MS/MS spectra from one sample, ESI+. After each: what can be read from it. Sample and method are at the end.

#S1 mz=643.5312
* 429.374 (100) [C29H49O2+]
* 165.091 (57) [C10H13O2+]
* 643.535 (40) [C41H71O5+ precursor]
* 89.060 (34)
* 133.086 (28)
* 625.523 (25)
* 597.527 (16)
* 177.112 (15)
* 415.352 (12)
* 475.790 (11)
* 79.043 (10)
* 84.874 (10)
ID: Ion C41H71O5+, likely [M+H]+ of C41H70O5; structure open. (p = 0.83) The spectrum may be mixed. It comes off at 457 s. Energy setting: 35.

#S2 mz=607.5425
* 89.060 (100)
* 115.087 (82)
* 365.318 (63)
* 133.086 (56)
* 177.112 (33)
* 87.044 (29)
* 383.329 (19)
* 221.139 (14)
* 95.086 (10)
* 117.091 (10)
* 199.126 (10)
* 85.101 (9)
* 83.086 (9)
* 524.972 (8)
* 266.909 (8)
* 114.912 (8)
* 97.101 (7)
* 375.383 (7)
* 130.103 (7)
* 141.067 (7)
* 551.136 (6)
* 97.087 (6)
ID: By mass alone: 141.067 C6H9N2O2+, 117.091 C6H13O2+, 115.087 C5H11N2O+, 97.101 C7H13+, 95.086 C7H11+, 89.060 C4H9O2+, 87.044 C4H7O2+, 85.101 C6H13+, 83.086 C6H11+. Commonly read as 89.060 (polyethylene glycol unit), though other structures fit. The spectrum may be mixed. It comes off at 457 s. Energy setting: 35.

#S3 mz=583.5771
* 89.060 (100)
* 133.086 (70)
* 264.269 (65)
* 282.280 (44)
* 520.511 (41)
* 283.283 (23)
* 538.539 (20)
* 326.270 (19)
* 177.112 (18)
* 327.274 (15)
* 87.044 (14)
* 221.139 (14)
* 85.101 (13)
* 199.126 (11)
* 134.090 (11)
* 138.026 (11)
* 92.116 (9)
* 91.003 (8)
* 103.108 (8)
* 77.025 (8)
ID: By mass alone: 89.060 C4H9O2+, 87.044 C4H7O2+, 85.101 C6H13+. Commonly read as 89.060 (polyethylene glycol unit), though other structures fit. It comes off at 457 s. Energy setting: 35.

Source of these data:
Sample origin: Homo sapiens
Mass spectrometer: Obitrap ID-X Tribrid
Time: 219 days post-mortem
Material: tibial bone
Method: reversed-phase C18, positive ESI, lipidomics
Clinical group: deceased body donor
Decomposition stage: Skeletonised
Study: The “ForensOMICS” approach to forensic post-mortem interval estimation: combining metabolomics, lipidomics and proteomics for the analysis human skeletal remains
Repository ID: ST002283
